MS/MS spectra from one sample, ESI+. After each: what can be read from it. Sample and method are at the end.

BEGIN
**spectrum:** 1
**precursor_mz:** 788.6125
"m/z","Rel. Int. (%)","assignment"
"86.0957","3",""
"146.9814","14",""
"164.0079","4",""
"184.0728","100",""
"185.0759","6",""
"279.2673","2",""
"583.5125","2",""
"605.4934","3",""
"645.4872","3",""
"649.5184","6","C36H74O7P+"
"729.4828","13",""
"730.4880","7",""
"733.5088","2",""
"747.4957","3",""
"788.6140","8","C44H87NO8P+ precursor"
END
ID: Best ion formula, uncertain: C44H87NO8P+. Another ion of the same compound would help confirm this. tR 12.3 min.

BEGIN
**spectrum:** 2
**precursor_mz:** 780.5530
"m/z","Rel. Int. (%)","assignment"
"86.0969","7","C5H12N+"
"146.9813","100","C2H5NaO4P+"
"147.9841","3",""
"164.9924","4","C2H7NaO5P+"
"184.0727","11",""
"239.2367","3",""
"263.2375","2",""
"441.2383","2",""
"465.2396","4",""
"467.2527","2",""
"575.5056","23","C40H65NO+•"
"576.5086","10",""
"577.5202","14",""
"578.5181","5",""
"597.4851","46",""
"598.4896","19",""
"599.5023","22",""
"600.5056","7",""
"721.4786","43","C39H71NaO8P+ loss of C3H9N"
"722.4803","19",""
"723.4930","26","C39H73NaO8P+ loss of C3H7N"
"724.4993","10",""
"780.5532","64",""
END
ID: Ion C42H80NNaO8P+, likely [M+Na]+ of C42H80NO8P; structure open. Likely class: Glycerophospholipids. tR 12.9 min.

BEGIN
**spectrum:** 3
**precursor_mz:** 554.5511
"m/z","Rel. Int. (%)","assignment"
"88.0772","3",""
"106.0855","2",""
"270.2788","39","C17H36NO+"
"271.2853","6",""
"283.2621","30","C18H35O2+"
"284.2660","5",""
"285.2698","1",""
"288.2888","4","C17H38NO2+"
"298.3109","34","C19H40NO+"
"299.3128","6",""
"311.2948","43","C20H39O2+"
"312.2960","9",""
"316.3175","2",""
"550.6356","2",""
"551.5421","2",""
"551.6337","72",""
"552.6333","18",""
"554.5511","100","C35H72NO3+ precursor"
END
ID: The ion is C35H72NO3+. tR 12.4 min.

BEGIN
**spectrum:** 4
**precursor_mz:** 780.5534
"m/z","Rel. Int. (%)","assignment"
"86.0965","8","C5H12N+"
"146.9811","100","C2H5NaO4P+"
"147.9842","2",""
"164.9920","5","C2H7NaO5P+"
"184.0720","8",""
"239.2368","3",""
"263.2383","2",""
"441.2388","2",""
"465.2365","4","C23H39NaO6P+"
"467.2538","2",""
"575.5046","26",""
"576.5071","11",""
"577.5192","15","C37H69O4+"
"578.5242","5",""
"597.4869","49",""
"598.4901","21",""
"599.5016","25",""
"600.5030","8",""
"721.4791","49","C39H71NaO8P+ loss of C3H9N"
"722.4824","21",""
"723.4937","25","C39H73NaO8P+ loss of C3H7N"
"724.4969","9",""
"780.5538","64","C42H80NNaO8P+ precursor"
END
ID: Ion C42H80NNaO8P+, likely [M+Na]+ of C42H80NO8P; structure open. Likely class: Glycerophospholipids. tR 12.2 min.

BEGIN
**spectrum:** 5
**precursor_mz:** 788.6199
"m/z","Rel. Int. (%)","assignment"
"86.0972","2",""
"120.9662","2",""
"124.9990","2",""
"146.9806","14",""
"164.0069","5",""
"184.0728","100",""
"185.0757","5",""
"478.3275","2",""
"605.4869","4",""
"645.4843","4",""
"646.4941","3",""
"649.5181","4","C36H74O7P+"
"729.4847","14",""
"730.4865","8",""
"731.4912","3",""
"733.5144","2",""
"747.4952","3",""
"786.5013","3",""
"786.5788","2",""
"788.6113","11","C44H87NO8P+ precursor"
END
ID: Ion C44H87NO8P+, likely [M+H]+ of C44H86NO8P; structure open. tR 12.4 min.

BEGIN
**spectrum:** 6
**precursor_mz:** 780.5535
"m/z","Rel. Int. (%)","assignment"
"86.0970","6","C5H12N+"
"123.1192","2",""
"146.9809","100","C2H5NaO4P+"
"164.9899","4",""
"184.0733","26",""
"239.2343","3",""
"263.2362","2",""
"465.2388","4",""
"575.5048","23",""
"576.5104","13",""
"577.5195","17","C37H69O4+"
"578.5226","7",""
"597.4872","53","C39H65O4+"
"598.4882","18",""
"599.5001","27",""
"600.5048","7",""
"721.4801","51",""
"722.4828","22",""
"723.4935","27","C39H73NaO8P+ loss of C3H7N"
"724.5020","10",""
"725.5043","2",""
"780.5528","78","C42H80NNaO8P+ precursor"
END
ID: Ion C42H80NNaO8P+, likely [M+Na]+ of C42H80NO8P; structure open. Likely class: Glycerophospholipids. tR 12.7 min.

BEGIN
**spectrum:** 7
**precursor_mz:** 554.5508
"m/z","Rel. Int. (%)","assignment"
"270.2782","34","C17H36NO+"
"271.2828","6",""
"283.2626","37","C18H35O2+"
"284.2676","7",""
"288.2939","3",""
"298.3096","27","C19H40NO+"
"299.3152","7",""
"299.3478","2",""
"311.2937","38","C20H39O2+"
"312.2982","8",""
"316.3212","2",""
"550.6302","2",""
"551.6323","79",""
"552.6349","17",""
"554.5510","100","C35H72NO3+ precursor"
END
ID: The ion is C35H72NO3+. tR 12.4 min.

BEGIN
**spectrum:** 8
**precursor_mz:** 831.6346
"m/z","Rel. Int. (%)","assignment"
"146.9823","3","C2H5NaO4P+"
"184.0756","3",""
"647.5066","1",""
"707.5021","1",""
"766.5688","2",""
"773.4976","1",""
"831.6339","100","C47H89N2NaO6P+ precursor"
END
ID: Best ion formula, uncertain: C47H89N2NaO6P+. tR 12.3 min.

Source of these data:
Source given for the study: food metagenome
MS platform: maXis
Sample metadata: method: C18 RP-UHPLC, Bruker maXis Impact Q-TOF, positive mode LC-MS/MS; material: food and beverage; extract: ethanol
Dataset: Global Foodomics dataset 3500
